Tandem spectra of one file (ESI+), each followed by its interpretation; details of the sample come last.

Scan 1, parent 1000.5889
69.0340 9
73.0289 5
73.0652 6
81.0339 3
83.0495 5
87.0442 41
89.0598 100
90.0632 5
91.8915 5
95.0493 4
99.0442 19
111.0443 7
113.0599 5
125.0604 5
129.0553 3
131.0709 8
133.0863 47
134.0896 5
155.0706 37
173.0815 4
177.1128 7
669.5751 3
Small ions: 155.0706 C8H11O3+, 133.0863 C6H13O3+, 131.0709 C6H11O3+, 113.0599 C6H9O2+, 111.0443 C6H7O2+, 99.0442 C5H7O2+, 89.0598 C4H9O2+, 87.0442 C4H7O2+, 73.0652 C4H9O+, 73.0289 C3H5O2+, 69.0340 C4H5O+. No formula scored well. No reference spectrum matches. Elutes at 3.1 min.

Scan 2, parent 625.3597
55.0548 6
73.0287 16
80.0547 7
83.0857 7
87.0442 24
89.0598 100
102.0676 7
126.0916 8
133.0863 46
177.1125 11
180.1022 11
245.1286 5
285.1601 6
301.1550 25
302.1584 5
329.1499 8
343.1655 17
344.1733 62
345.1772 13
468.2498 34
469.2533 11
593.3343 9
Tentative composition C34H49N4O7+. This scan alone may not settle the call. Confidence 0.76. Elutes at 3.5 min.
Peaks:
55.0548: C4H7+
73.0287: C3H5O2+
83.0857: C6H11+
87.0442: C4H7O2+
126.0916: C7H12NO+
180.1022: C10H14NO2+
245.1286: C14H17N2O2+
285.1601: C17H21N2O2+
301.1550: C17H21N2O3+
329.1499: C18H21N2O4+
343.1655: C19H23N2O4+
344.1733: C19H24N2O4+•
468.2498: C26H34N3O5+ (loss of C8H15NO2)
593.3343: C33H45N4O6+ (loss of CH4O)

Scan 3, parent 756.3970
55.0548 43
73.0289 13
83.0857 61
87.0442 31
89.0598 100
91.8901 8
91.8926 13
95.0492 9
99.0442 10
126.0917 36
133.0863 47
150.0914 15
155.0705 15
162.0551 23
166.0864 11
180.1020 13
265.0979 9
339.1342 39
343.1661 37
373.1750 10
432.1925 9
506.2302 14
Small ions: 155.0705 C8H11O3+, 150.0914 C9H12NO+, 133.0863 C6H13O3+, 126.0917 C7H12NO+, 99.0442 C5H7O2+, 95.0492 C6H7O+, 89.0598 C4H9O2+, 87.0442 C4H7O2+, 83.0857 C6H11+, 73.0289 C3H5O2+, 55.0548 C4H7+. No formula scored well. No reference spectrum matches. Elutes at 3.6 min.

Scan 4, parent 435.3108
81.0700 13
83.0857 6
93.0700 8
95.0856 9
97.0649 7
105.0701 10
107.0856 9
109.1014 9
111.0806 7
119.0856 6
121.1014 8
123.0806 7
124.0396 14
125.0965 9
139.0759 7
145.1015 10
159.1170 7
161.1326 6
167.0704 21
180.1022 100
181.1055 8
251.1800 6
Tentative composition C26H43O5+. Much of the strong signal is not assigned to this ion. Elutes at 3.6 min.

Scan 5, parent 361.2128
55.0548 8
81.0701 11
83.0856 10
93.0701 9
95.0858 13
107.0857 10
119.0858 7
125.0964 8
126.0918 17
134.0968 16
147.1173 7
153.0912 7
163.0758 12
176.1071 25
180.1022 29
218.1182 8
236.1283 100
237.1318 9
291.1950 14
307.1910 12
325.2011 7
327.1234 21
Candidate ion formulas, none certain: C20H29N2O4+ (score 0.64, explains 90%). If right, neutral C20H28N2O4, [M+H]+. Assuming C20H29N2O4+: fragment formulas: 307.1910 C18H27O4+, 291.1950 C18H27O3+, 236.1283 C13H18NO3+, 218.1182 C13H16NO2+, 180.1022 C10H14NO2+, 176.1071 C11H14NO+, 163.0758 C10H11O2+, 153.0912 C9H13O2+, 147.1173 C11H15+, 134.0968 C9H12N+, 126.0918 C7H12NO+, 125.0964 C8H13O+, 119.0858 C9H11+, 107.0857 C8H11+, 95.0858 C7H11+, 93.0701 C7H9+, 83.0856 C6H11+, 81.0701 C6H9+, 55.0548 C4H7+. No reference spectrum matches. Elutes at 3.6 min.

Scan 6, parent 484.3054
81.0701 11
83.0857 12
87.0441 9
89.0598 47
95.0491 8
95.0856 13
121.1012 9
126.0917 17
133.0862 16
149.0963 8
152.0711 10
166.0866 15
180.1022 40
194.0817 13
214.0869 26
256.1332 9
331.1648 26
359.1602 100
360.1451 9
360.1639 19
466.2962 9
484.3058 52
Tentative composition C29H42NO5+. This scan alone may not settle the call. Confidence 0.78. Elutes at 3.6 min.
Peaks:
81.0701: C6H9+
83.0857: C6H11+
87.0441: C4H7O2+
95.0491: C6H7O+
95.0856: C7H11+
121.1012: C9H13+
126.0917: C7H12NO+
149.0963: C10H13O+
152.0711: C8H10NO2+
166.0866: C9H12NO2+
180.1022: C10H14NO2+
194.0817: C10H12NO3+
214.0869: C13H12NO2+
256.1332: C16H18NO2+
466.2962: C29H40NO4+ (loss of H2O)
484.3058: C29H42NO5+ (precursor)

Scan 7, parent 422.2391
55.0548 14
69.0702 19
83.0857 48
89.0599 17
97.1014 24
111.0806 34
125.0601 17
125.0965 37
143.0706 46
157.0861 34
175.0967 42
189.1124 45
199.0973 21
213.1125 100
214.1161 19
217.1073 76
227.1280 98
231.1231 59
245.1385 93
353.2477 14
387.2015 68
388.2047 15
Tentative composition C19H36NO9+. Elutes at 3.6 min.
Peaks:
55.0548: C4H7+
69.0702: C5H9+
83.0857: C6H11+
89.0599: C4H9O2+
97.1014: C7H13+
111.0806: C7H11O+
125.0601: C7H9O2+
125.0965: C8H13O+
143.0706: C7H11O3+
157.0861: C8H13O3+
175.0967: C8H15O4+
189.1124: C9H17O4+
199.0973: C10H15O4+
213.1125: C11H17O4+
217.1073: C10H17O5+
227.1280: C12H19O4+ (loss of C7H17NO5)
231.1231: C11H19O5+ (loss of C8H17NO4)
245.1385: C12H21O5+ (loss of C7H15NO4)
387.2015: C19H31O8+ (loss of H2O + NH3)

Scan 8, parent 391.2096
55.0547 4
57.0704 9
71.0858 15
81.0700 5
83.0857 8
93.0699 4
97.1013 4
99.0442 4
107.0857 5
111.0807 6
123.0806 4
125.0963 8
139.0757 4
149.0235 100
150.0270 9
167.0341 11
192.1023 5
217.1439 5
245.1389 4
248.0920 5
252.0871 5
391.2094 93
Tentative composition C20H32NaO6+. Confidence 0.67. Elutes at 3.6 min.
Peaks:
57.0704: C4H9+
71.0858: C5H11+
81.0700: C6H9+
83.0857: C6H11+
107.0857: C8H11+
111.0807: C7H11O+
125.0963: C8H13O+
149.0235: C8H5O3+
167.0341: C8H7O4+
217.1439: C11H21O4+ (loss of C9H11NaO2)
391.2094: C20H32NaO6+ (precursor)

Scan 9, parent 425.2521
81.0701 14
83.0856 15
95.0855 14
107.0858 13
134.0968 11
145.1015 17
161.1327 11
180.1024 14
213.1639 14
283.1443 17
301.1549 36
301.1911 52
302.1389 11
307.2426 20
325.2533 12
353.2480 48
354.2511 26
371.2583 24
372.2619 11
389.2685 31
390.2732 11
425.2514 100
Small ions: 161.1327 C12H17+, 145.1015 C11H13+, 134.0968 C9H12N+, 107.0858 C8H11+, 95.0855 C7H11+, 83.0856 C6H11+, 81.0701 C6H9+. No formula scored well. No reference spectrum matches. Elutes at 3.6 min.

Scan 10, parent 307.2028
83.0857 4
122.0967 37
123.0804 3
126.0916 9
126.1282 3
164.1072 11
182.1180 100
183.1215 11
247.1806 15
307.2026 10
Tentative composition C17H27N2O3+. Confidence 0.51. Elutes at 3.7 min.
Peaks:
83.0857: C6H11+
122.0967: C8H12N+ (loss of C9H15NO3)
126.0916: C7H12NO+ (loss of C10H15NO2)
164.1072: C10H14NO+ (loss of C7H13NO2)
182.1180: C10H16NO2+ (loss of C7H11NO)
247.1806: C15H23N2O+ (loss of C2H4O2)
307.2026: C17H27N2O3+ (precursor)

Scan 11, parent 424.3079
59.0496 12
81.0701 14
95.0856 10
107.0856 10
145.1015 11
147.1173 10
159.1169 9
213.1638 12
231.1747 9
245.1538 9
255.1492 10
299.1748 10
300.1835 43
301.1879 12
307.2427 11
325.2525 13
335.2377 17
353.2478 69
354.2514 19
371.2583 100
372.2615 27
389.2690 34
Likely 3-alpha-7-beta-12-keto, CC(CCC(=O)O)C1CCC2C3C(O)CC4CC(O)CCC4(C)C3CC(=O)C12C or a close isomer (C24H38O5, [M+NH4]+). Class: Steroids and steroid derivatives. Confidence 0.82. Elutes at 3.7 min.
Ranked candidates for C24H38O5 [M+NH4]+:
45% 3-alpha-7-beta-12-keto, CC(CCC(=O)O)C1CCC2C3C(O)CC4CC(O)CCC4(C)C3CC(=O)C12C
5% CC(CCC(=O)O)C1CCC2C3C(=O)C(O)C4CC(O)CCC4(C)C3CCC12C
4% 3alpha,12beta-Dihydroxy-11-oxo-5beta-cholan-24-oic Acid, CC(CCC(=O)O)C1CCC2C3CCC4CC(O)CCC4(C)C3C(=O)C(O)C12C
3% CC(CCC(=O)O)C1CCC2C3OC(=O)CC4CC(O)CCC4(C)C3CCC12C
3% CC(CCC(=O)O)C1CC(=O)C2C3CCC4CC(O)CCC4(C)C3CC(O)C12C
40% none of these
Peaks:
59.0496: C3H7O+
81.0701: C6H9+
95.0856: C7H11+
107.0856: C8H11+
145.1015: C11H13+
147.1173: C11H15+
159.1169: C12H15+
213.1638: C16H21+
231.1747: C16H23O+ (loss of C8H19NO4)
307.2427: C23H31+ (loss of CH11NO5)
325.2525: C23H33O+ (loss of CH9NO4)
335.2377: C24H31O+ (loss of H11NO4)
353.2478: C24H33O2+ (loss of H9NO3)
371.2583: C24H35O3+ (loss of 2 H2O + NH3)
389.2690: C24H37O4+ (loss of H2O + NH3)

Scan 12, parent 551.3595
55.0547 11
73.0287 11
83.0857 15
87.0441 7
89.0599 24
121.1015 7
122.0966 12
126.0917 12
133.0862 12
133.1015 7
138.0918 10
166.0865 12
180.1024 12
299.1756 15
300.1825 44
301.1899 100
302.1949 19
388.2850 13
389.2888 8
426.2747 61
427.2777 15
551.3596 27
Small ions: 138.0918 C8H12NO+, 133.1015 C10H13+, 133.0862 C6H13O3+, 126.0917 C7H12NO+, 122.0966 C8H12N+, 121.1015 C9H13+, 89.0599 C4H9O2+, 87.0441 C4H7O2+, 83.0857 C6H11+, 73.0287 C3H5O2+, 55.0547 C4H7+. No formula scored well. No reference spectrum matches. Elutes at 3.8 min.

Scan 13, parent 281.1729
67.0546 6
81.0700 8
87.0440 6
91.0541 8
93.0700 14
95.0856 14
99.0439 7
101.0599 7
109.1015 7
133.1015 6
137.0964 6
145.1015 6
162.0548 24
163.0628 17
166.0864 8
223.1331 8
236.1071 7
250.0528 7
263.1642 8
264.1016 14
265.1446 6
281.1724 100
Tentative composition C14H26NaO4+. This spectrum alone may not be enough to confirm it. Confidence 0.69. Elutes at 3.9 min.
Peaks:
67.0546: C5H7+
81.0700: C6H9+
87.0440: C4H7O2+ (loss of C10H19NaO2)
91.0541: C7H7+ (loss of C7H19NaO4)
93.0700: C7H9+ (loss of C7H17NaO4)
95.0856: C7H11+ (loss of C7H15NaO4)
99.0439: C5H7O2+ (loss of C9H19NaO2)
101.0599: C5H9O2+ (loss of C9H17NaO2)
109.1015: C8H13+ (loss of C6H13NaO4)
133.1015: C10H13+ (loss of C4H13NaO4)
137.0964: C9H13O+ (loss of C5H13NaO3)
145.1015: C11H13+ (loss of C3H13NaO4)
281.1724: C14H26NaO4+ (precursor)

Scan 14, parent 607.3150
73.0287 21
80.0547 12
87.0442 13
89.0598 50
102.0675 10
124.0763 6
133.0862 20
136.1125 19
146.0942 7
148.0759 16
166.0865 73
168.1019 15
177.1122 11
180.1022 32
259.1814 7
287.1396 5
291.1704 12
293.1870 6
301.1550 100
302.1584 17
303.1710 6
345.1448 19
Tentative composition C33H43N4O7+. This scan alone may not settle the call. Confidence 0.54. Elutes at 3.9 min.
Peaks:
73.0287: C3H5O2+
87.0442: C4H7O2+
124.0763: C7H10NO+
136.1125: C9H14N+
148.0759: C9H10NO+
166.0865: C9H12NO2+
168.1019: C9H14NO2+
180.1022: C10H14NO2+
259.1814: C16H23N2O+
287.1396: C16H19N2O3+
291.1704: C16H23N2O3+
293.1870: C16H25N2O3+
301.1550: C17H21N2O3+
303.1710: C17H23N2O3+
345.1448: C18H21N2O5+

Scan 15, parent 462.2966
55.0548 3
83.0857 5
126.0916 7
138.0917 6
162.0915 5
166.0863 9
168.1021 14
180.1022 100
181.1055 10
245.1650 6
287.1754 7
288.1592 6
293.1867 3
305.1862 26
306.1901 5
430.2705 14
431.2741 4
Mass differences fit CH4O to 430.2705. Candidate ion formulas, none certain: C25H40N3O5+ (score 0.57, explains 93%). If right, neutral C25H39N3O5, [M+H]+. Assuming C25H40N3O5+: assigned ions: 430.2705 C24H36N3O4+, 305.1862 C17H25N2O3+, 288.1592 C17H22NO3+, 287.1754 C17H23N2O2+, 245.1650 C15H21N2O+, 180.1022 C10H14NO2+, 168.1021 C9H14NO2+, 166.0863 C9H12NO2+, 162.0915 C10H12NO+, 138.0917 C8H12NO+, 126.0916 C7H12NO+, 83.0857 C6H11+. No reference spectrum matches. Elutes at 3.9 min.

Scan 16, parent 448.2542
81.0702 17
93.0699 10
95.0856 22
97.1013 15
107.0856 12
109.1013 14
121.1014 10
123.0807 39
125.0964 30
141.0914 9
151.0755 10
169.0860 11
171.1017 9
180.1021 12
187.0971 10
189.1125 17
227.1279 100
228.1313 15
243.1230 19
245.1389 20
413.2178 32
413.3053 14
Tentative composition C21H38NO9+. Elutes at 3.9 min.
Peaks:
81.0702: C6H9+
93.0699: C7H9+
95.0856: C7H11+
97.1013: C7H13+
107.0856: C8H11+
109.1013: C8H13+
121.1014: C9H13+
123.0807: C8H11O+
125.0964: C8H13O+
141.0914: C8H13O2+
151.0755: C9H11O2+
169.0860: C9H13O3+
171.1017: C9H15O3+
180.1021: C10H14NO2+
187.0971: C9H15O4+
189.1125: C9H17O4+
227.1279: C12H19O4+
243.1230: C12H19O5+
245.1389: C12H21O5+
413.2178: C21H33O8+ (loss of H2O + NH3)

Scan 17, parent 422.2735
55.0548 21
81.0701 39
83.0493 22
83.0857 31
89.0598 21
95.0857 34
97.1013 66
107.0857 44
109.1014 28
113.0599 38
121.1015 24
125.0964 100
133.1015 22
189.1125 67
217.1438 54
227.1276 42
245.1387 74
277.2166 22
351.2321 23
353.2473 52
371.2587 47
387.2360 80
Tentative composition C20H40NO8+. This scan alone may not settle the call. Confidence 0.68. Elutes at 3.9 min.
Peaks:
55.0548: C4H7+
81.0701: C6H9+
83.0493: C5H7O+
83.0857: C6H11+
89.0598: C4H9O2+
95.0857: C7H11+
97.1013: C7H13+
107.0857: C8H11+
109.1014: C8H13+
113.0599: C6H9O2+
121.1015: C9H13+
125.0964: C8H13O+
133.1015: C10H13+
189.1125: C9H17O4+
217.1438: C11H21O4+
227.1276: C12H19O4+ (loss of C8H21NO4)
245.1387: C12H21O5+ (loss of C8H19NO3)
277.2166: C18H29O2+ (loss of C2H11NO6)

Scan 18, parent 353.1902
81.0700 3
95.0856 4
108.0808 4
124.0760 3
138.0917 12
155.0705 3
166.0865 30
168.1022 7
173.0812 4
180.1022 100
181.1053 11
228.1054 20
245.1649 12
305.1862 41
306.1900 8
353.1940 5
Mass differences fit CH4S to 305.1862. Small ions: 138.0917 C8H12NO+. Candidate ion formulas, none certain: C18H29N2O3S+ (score 0.23, explains 92%). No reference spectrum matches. Elutes at 3.9 min.

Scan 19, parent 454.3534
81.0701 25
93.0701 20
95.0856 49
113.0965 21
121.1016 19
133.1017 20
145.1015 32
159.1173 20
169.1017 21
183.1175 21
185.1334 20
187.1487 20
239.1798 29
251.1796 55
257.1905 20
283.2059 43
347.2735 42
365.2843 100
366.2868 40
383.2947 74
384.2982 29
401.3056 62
Ion C26H48NO5+, likely [M+NH4]+ of C26H44O5; structure open. Class: Steroids and steroid derivatives. Confidence 0.89. Elutes at 3.9 min.
Peaks:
81.0701: C6H9+
93.0701: C7H9+
95.0856: C7H11+
113.0965: C7H13O+
121.1016: C9H13+
133.1017: C10H13+
145.1015: C11H13+
159.1173: C12H15+
169.1017: C13H13+
183.1175: C14H15+
185.1334: C14H17+
187.1487: C14H19+
239.1798: C18H23+
365.2843: C26H37O+ (loss of H11NO4)
383.2947: C26H39O2+ (loss of H9NO3)
401.3056: C26H41O3+ (loss of 2 H2O + NH3)

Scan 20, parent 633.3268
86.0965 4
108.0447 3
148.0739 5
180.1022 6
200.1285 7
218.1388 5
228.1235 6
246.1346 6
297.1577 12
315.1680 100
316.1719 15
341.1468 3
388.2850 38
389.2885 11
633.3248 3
Ion C33H46N4NaO7+, likely [M+Na]+ of C33H46N4O7; structure open. Class: Tetrapyrroles and derivatives. This ion alone may not settle the call. Confidence 0.79. Elutes at 4.0 min.
Peaks:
148.0739: C7H11NNaO+
180.1022: C10H14NO2+
200.1285: C10H18NO3+
218.1388: C10H20NO4+
228.1235: C11H18NO4+
246.1346: C11H20NO5+
297.1577: C16H22N2NaO2+
388.2850: C24H38NO3+
633.3248: C33H46N4NaO7+ (precursor)

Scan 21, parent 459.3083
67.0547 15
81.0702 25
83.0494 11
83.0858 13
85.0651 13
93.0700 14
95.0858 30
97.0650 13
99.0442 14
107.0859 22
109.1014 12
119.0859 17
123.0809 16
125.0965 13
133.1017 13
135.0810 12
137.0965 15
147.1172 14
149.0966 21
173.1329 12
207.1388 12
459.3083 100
Ion C26H44NaO5+, likely [M+Na]+ of C26H44O5; structure open. Class: Steroids and steroid derivatives. This ion alone may not settle the call. Confidence 0.84. Elutes at 4.0 min.
Peaks:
67.0547: C5H7+
81.0702: C6H9+
83.0494: C5H7O+
83.0858: C6H11+
85.0651: C5H9O+
93.0700: C7H9+
95.0858: C7H11+
97.0650: C6H9O+
99.0442: C5H7O2+
107.0859: C8H11+
109.1014: C8H13+
119.0859: C9H11+
123.0809: C8H11O+
125.0965: C8H13O+
133.1017: C10H13+
135.0810: C9H11O+
137.0965: C9H13O+
147.1172: C11H15+
149.0966: C10H13O+
173.1329: C13H17+
207.1388: C13H19O2+
459.3083: C26H44NaO5+ (precursor)

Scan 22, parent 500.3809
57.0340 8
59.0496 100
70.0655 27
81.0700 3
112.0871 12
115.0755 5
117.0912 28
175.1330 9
Tentative composition C24H54NO9+. This scan alone may not settle the call. Confidence 0.81. Elutes at 4.0 min.
Peaks:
57.0340: C3H5O+
59.0496: C3H7O+
115.0755: C6H11O2+
117.0912: C6H13O2+
175.1330: C9H19O3+

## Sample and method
Organism: Homo sapiens
Instrument: Q Exactive
Study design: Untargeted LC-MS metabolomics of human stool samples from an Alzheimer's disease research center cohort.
Material: stool
Project: U19 Stanford ADRC Samples
Repository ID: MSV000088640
